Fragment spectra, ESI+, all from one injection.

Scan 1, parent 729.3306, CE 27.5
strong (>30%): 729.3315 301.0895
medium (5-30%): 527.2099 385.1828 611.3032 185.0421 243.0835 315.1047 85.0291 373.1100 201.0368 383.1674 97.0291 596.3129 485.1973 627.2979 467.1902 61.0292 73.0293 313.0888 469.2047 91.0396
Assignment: Formula candidates: C42H54N2O3PS2+ (92% of fragment height). By mass alone: 91.0396 C3H7O3+, 85.0291 C4H5O2+.

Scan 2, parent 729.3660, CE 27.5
strong (>30%): 729.3681 [precursor]
medium (5-30%): 501.2306 [C22H38NaO11+] 469.2042 [C21H34NaO10+]
weak (<5%): 85.0290 [C4H5O2+] 61.0293 [C2H5O2+] 79.0548 [C6H7+] 91.0548 [C7H7+] 97.0290 [C5H5O2+] 73.0290 [C3H5O2+] 193.1220 [C12H17O2+] 67.0550 [C5H7+] 69.0344 [C4H5O+] 243.0844 [C9H16NaO6+] 105.0702 [C8H9+] 283.1512 [C13H24NaO5+] 251.1255 [C12H20NaO4+] 131.0858 [C10H11+] 71.0500 [C4H7O+] 91.0397 [C3H7O3+] 93.0705 [C7H9+] 95.0497 [C6H7O+] 83.0864 [C6H11+]
Assignment: Tentative composition C34H58NaO15+.

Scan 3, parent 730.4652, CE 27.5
strong (>30%): 184.0733 [C5H15NO4P+]
medium (5-30%): 86.0970 [C5H12N+] 125.0000 [C2H6O4P+] 60.0816 [C3H10N+]
Assignment: Likely the lipid PC 30:4;O2 (C38H69NO10P, [M]+).

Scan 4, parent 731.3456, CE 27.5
strong (>30%): 641.3140 [C30H50NaO13+ loss of C3H6O3]
medium (5-30%): 731.3478 [precursor] 642.3171 469.2044 [C21H34NaO10+] 413.1781 [C18H30NaO9+] 67.0551 [C5H7+] 109.1015 [C8H13+] 85.0290 [C4H5O2+]
weak (<5%): 97.0290 [C5H5O2+] 61.0293 [C2H5O2+]
Assignment: Tentative composition C33H56NaO16+.

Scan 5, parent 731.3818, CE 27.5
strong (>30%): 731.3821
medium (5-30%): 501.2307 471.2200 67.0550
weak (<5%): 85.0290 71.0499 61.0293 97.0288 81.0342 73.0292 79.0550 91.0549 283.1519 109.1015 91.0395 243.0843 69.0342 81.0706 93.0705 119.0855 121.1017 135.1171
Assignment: By mass alone: 135.1171 C10H15+, 121.1017 C9H13+, 119.0855 C9H11+, 109.1015 C8H13+, 97.0288 C5H5O2+, 93.0705 C7H9+, 91.0549 C7H7+, 91.0395 C3H7O3+, 85.0290 C4H5O2+. Commonly read as 91.0549 (benzyl or tropylium), though other structures fit.

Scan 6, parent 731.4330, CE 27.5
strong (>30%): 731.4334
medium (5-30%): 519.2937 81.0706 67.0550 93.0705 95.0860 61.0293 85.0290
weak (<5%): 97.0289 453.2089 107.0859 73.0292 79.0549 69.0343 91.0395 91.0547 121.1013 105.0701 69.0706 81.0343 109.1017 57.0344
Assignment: By mass alone: 121.1013 C9H13+, 109.1017 C8H13+, 107.0859 C8H11+, 105.0701 C8H9+, 97.0289 C5H5O2+, 95.0860 C7H11+, 93.0705 C7H9+, 91.0547 C7H7+, 91.0395 C3H7O3+, 85.0290 C4H5O2+. Commonly read as 91.0547 (benzyl or tropylium), though other structures fit.

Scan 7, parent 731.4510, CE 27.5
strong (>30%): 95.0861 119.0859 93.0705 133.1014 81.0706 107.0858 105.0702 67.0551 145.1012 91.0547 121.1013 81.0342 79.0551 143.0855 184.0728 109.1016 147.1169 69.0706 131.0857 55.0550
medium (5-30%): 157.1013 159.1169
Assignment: Formula candidates: C45H63O8+ (72% of fragment height). By mass alone: 159.1169 C12H15+, 157.1013 C12H13+, 147.1169 C11H15+, 145.1012 C11H13+, 143.0855 C11H11+, 133.1014 C10H13+, 131.0857 C10H11+, 121.1013 C9H13+, 119.0859 C9H11+, 109.1016 C8H13+, 107.0858 C8H11+, 105.0702 C8H9+, 95.0861 C7H11+, 93.0705 C7H9+, 91.0547 C7H7+. Commonly read as 91.0547 (benzyl or tropylium), though other structures fit.

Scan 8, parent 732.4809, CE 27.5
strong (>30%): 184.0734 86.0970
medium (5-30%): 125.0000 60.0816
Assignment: Formula candidates: C38H71NO10P+ (80% of fragment height). Top candidate: [M+H]+ of C38H70NO10P. Assuming C38H71NO10P+: assigned ions: 184.0734 C5H15NO4P+, 125.0000 C2H6O4P+, 86.0970 C5H12N+, 60.0816 C3H10N+.

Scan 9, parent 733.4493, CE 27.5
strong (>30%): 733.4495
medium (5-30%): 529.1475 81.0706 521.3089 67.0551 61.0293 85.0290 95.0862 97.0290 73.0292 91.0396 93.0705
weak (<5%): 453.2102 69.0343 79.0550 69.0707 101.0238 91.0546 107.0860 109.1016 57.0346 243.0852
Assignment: By mass alone: 109.1016 C8H13+, 107.0860 C8H11+, 101.0238 C4H5O3+, 97.0290 C5H5O2+, 95.0862 C7H11+, 93.0705 C7H9+, 91.0546 C7H7+, 91.0396 C3H7O3+, 85.0290 C4H5O2+. Commonly read as 91.0546 (benzyl or tropylium), though other structures fit.

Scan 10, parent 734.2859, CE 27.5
strong (>30%): 161.0598 [C10H9O2+] 203.0703 [C12H11O3+] 137.0597 [C8H9O2+] 345.1332 [C19H21O6+] 327.1224 [C19H19O5+] 221.0802 [C12H13O4+] 285.1121 [C17H17O4+] 179.0704 [C10H11O3+] 149.0598 [C9H9O2+]
medium (5-30%): 253.0858 [C16H13O3+] 175.0756 [C11H11O2+] 233.0806 [C13H13O4+] 121.0651 [C8H9O+] 147.0440 [C9H7O2+] 85.0291 [C4H5O2+] 297.1112 191.0702 [C11H11O3+] 163.0752 [C10H11O2+] 119.0495 [C8H7O+] 221.0597 [C15H9O2+] 91.0548 [C7H7+] 177.0545 [C10H9O3+]
Assignment: Likely formula C32H44O18 ([M+NH4]+, ion C32H48NO18+).

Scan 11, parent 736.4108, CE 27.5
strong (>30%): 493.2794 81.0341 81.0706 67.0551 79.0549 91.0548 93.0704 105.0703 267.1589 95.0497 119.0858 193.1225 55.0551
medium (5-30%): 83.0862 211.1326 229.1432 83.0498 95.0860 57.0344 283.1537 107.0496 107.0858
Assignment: By mass alone: 119.0858 C9H11+, 107.0858 C8H11+, 107.0496 C7H7O+, 105.0703 C8H9+, 95.0860 C7H11+, 95.0497 C6H7O+, 93.0704 C7H9+, 91.0548 C7H7+, 83.0498 C5H7O+, 81.0341 C5H5O+. Commonly read as 91.0548 (benzyl or tropylium), though other structures fit.

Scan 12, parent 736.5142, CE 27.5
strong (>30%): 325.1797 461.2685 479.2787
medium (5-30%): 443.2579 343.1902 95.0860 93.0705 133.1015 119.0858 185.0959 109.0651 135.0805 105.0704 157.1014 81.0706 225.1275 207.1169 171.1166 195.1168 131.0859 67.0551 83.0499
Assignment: Formula candidates: C45H70NO7+ (90% of fragment height). Assuming C45H70NO7+: fragment formulas: 479.2787 C30H39O5+, 461.2685 C30H37O4+, 343.1902 C21H27O4+, 325.1797 C21H25O3+, 225.1275 C16H17O+, 207.1169 C16H15+, 195.1168 C15H15+, 185.0959 C13H13O+, 171.1166 C13H15+, 157.1014 C12H13+, 135.0805 C9H11O+, 133.1015 C10H13+, 131.0859 C10H11+, 119.0858 C9H11+, 109.0651 C7H9O+, 105.0704 C8H9+, 95.0860 C7H11+, 93.0705 C7H9+, 83.0499 C5H7O+, 81.0706 C6H9+, 67.0551 C5H7+.

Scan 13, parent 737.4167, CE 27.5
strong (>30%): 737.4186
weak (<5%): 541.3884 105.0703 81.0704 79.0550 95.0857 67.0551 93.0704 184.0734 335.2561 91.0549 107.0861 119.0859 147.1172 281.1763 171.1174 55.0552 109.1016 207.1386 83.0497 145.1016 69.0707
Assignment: By mass alone: 171.1174 C13H15+, 147.1172 C11H15+, 145.1016 C11H13+, 119.0859 C9H11+, 109.1016 C8H13+, 107.0861 C8H11+, 105.0703 C8H9+, 95.0857 C7H11+, 93.0704 C7H9+, 83.0497 C5H7O+, 81.0704 C6H9+.

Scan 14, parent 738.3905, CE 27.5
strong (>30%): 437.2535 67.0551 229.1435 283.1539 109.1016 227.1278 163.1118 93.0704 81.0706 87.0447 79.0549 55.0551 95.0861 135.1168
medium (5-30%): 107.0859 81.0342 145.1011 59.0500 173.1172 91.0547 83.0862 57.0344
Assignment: By mass alone: 173.1172 C9H17O3+, 163.1118 C11H15O+, 145.1011 C11H13+, 135.1168 C10H15+, 109.1016 C8H13+, 107.0859 C8H11+, 95.0861 C7H11+, 93.0704 C7H9+, 91.0547 C7H7+, 87.0447 C4H7O2+. Commonly read as 91.0547 (benzyl or tropylium), though other structures fit.

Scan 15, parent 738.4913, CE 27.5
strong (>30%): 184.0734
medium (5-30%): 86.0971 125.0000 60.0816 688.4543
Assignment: Formula candidates: C37H73NO11P+ (82% of fragment height); C42H69NNaO8+ (82% of fragment height). Assuming C37H73NO11P+: peaks explained: 688.4543 C36H67NO9P+, 184.0734 C5H15NO4P+, 125.0000 C2H6O4P+, 86.0971 C5H12N+, 60.0816 C3H10N+.

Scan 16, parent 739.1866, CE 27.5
strong (>30%): 245.0444 [C13H9O5+] 123.0443 [C7H7O2+] 181.0495 [C9H9O4+] 151.0390 [C8H7O3+] 139.0390 [C7H7O3+] 397.0916 [C21H17O8+]
medium (5-30%): 577.1335 [C30H25O12+] 147.0440 [C9H7O2+] 165.0547 [C9H9O3+] 425.0867 [C22H17O9+] 217.0495 [C12H9O4+] 85.0290 [C4H5O2+] 163.0390 [C9H7O3+] 153.0546 [C8H9O3+] 227.0340 [C13H7O4+] 189.0547 [C11H9O3+] 69.0343 [C4H5O+] 379.0813 [C21H15O7+] 199.0391 [C12H7O3+] 97.0288 [C5H5O2+] 287.0545 119.0495 [C8H7O+]
Assignment: Likely formula C36H34O17 ([M+H]+, ion C36H35O17+). Class: Flavonoids.

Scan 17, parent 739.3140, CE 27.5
strong (>30%): 721.3037 [C34H50NaO15+ loss of H2O] 739.3147 [precursor]
medium (5-30%): 559.2512 [C28H40NaO10+] 722.3060 577.2626 [C28H42NaO11+]
weak (<5%): 541.2424 [C28H38NaO9+] 601.2609 703.2939 560.2559
Assignment: Tentative composition C34H52NaO16+.

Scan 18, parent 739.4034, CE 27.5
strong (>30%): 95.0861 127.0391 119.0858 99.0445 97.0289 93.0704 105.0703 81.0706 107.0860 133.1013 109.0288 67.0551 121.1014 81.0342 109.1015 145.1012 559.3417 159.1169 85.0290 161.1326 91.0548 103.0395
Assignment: Formula candidates: C35H64O14P+ (86% of fragment height); C42H59O11+ (86% of fragment height); C40H60NaO11+ (86% of fragment height). Top candidate: [M+H]+ of C35H63O14P. Assuming C35H64O14P+: fragments: 559.3417 C29H52O8P+, 161.1326 C12H17+, 159.1169 C12H15+, 145.1012 C11H13+, 133.1013 C10H13+, 127.0391 C6H7O3+, 121.1014 C9H13+, 119.0858 C9H11+, 109.1015 C8H13+, 109.0288 C6H5O2+, 107.0860 C8H11+, 105.0703 C8H9+, 103.0395 C4H7O3+, 99.0445 C5H7O2+, 97.0289 C5H5O2+, 95.0861 C7H11+, 93.0704 C7H9+, 91.0548 C7H7+, 85.0290 C4H5O2+, 81.0706 C6H9+, 81.0342 C5H5O+, 67.0551 C5H7+. Mass differences fit C6H12O6 to 559.3417.

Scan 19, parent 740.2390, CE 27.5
strong (>30%): 273.0603 [C11H13O8+] 111.0444 [C6H7O2+] 99.0081 [C4H3O3+] 177.0547 [C10H9O3+] 95.0497 [C6H7O+] 83.0498 [C5H7O+] 513.1393 [C26H25O11+] 163.0390 [C9H7O3+] 447.1133 [C18H23O13+] 339.0860 [C19H15O6+]
medium (5-30%): 129.0548 [C6H9O3+] 139.0389 [C7H7O3+] 145.0285 [C9H5O2+] 311.0908 67.0550 [C5H7+] 251.0703 [C16H11O3+] 69.0343 [C4H5O+] 279.0649 [C17H11O4+] 293.0803 157.0496 [C7H9O4+] 123.0442 [C7H7O2+] 93.0340 [C6H5O+]
Assignment: Likely formula C33H38O18 ([M+NH4]+, ion C33H42NO18+).

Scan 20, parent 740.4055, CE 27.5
strong (>30%): 81.0341 [C5H5O+] 267.1589 [C15H23O4+] 67.0550 [C5H7+] 95.0497 [C6H7O+] 79.0549 [C6H7+] 301.1647 [C15H25O6+] 493.2802 193.1225 [C12H17O2+] 227.1279 [C12H19O4+]
medium (5-30%): 57.0344 [C3H5O+] 91.0548 [C7H7+] 129.0547 [C6H9O3+] 83.0862 [C6H11+] 81.0706 [C6H9+] 247.1328 [C15H19O3+] 55.0551 [C4H7+] 93.0705 [C7H9+] 119.0859 [C9H11+] 83.0498 [C5H7O+] 153.1274 [C10H17O+] 105.0703 [C8H9+] 107.0857 [C8H11+]
Assignment: Tentative composition C34H62NO16+.

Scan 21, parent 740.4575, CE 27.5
strong (>30%): 335.2580 [C21H35O3+] 283.1541 [C15H23O5+] 93.0704 [C7H9+] 81.0706 [C6H9+] 543.3681 [C33H51O6+] 67.0551 [C5H7+] 79.0549 [C6H7+] 95.0861 [C7H11+] 91.0548 [C7H7+] 107.0860 [C8H11+]
medium (5-30%): 55.0551 [C4H7+] 105.0704 [C8H9+] 121.1014 [C9H13+] 163.1118 [C11H15O+] 57.0344 [C3H5O+] 135.1170 [C10H15+] 145.1012 [C11H13+] 83.0862 [C6H11+] 119.0858 [C9H11+] 261.2216 [C18H29O+] 109.1016 [C8H13+] 69.0706 [C5H9+]
Assignment: Tentative composition C39H66NO12+.

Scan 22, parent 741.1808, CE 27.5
strong (>30%): 179.0339 [C9H7O4+] 163.0390 [C9H7O3+] 289.0704 [C15H13O6+ (*c1c(O)cc(O)c2c1OC(c1ccc(O)c(O)c1)C(O)C2)] 137.0234 [C7H5O3+] 135.0442 [C8H7O2+] 123.0443 [C7H7O2+] 247.0599 [C13H11O5+]
medium (5-30%): 451.1018 [C24H19O9+] 139.0390 [C7H7O3+] 111.0445 [C6H7O2+ (*c1ccc(O)c(O)c1)] 433.0914 [C24H17O8+] 68.9979 [C3HO2+] 341.0648 409.0911 571.1236 [C31H23O11+] 153.0546 [C8H9O3+] 187.0385 [C11H7O3+] 191.0336 [C10H7O4+] 313.0702 203.0342 [C11H7O4+] 229.0494 [C13H9O4+] 391.0799
Assignment: [M+H]+ of C39H32O15, probably cinchonain IIa, O=C1CC(c2ccc(O)c(O)c2)c2c(cc(O)c3c2OC(c2ccc(O)c(O)c2)C(O)C3c2c(O)cc(O)c3c2OC(c2ccc(O)c(O)c2)C(O)C3)O1. Class: Flavonoids.
Structure candidates for C39H32O15 [M+H]+, most likely first: cinchonain IIa, O=C1CC(c2ccc(O)c(O)c2)c2c(cc(O)c3c2OC(c2ccc(O)c(O)c2)C(O)C3c2c(O)cc(O)c3c2OC(c2ccc(O)c(O)c2)C(O)C3)O1 (0.73); other (0.27)

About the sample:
Species named by the depositors: Schisandra chinensis
MS platform: Q Exactive
Dataset: Reference metabolome of Schisandra chinensis, several tissues, redundant spectra removed
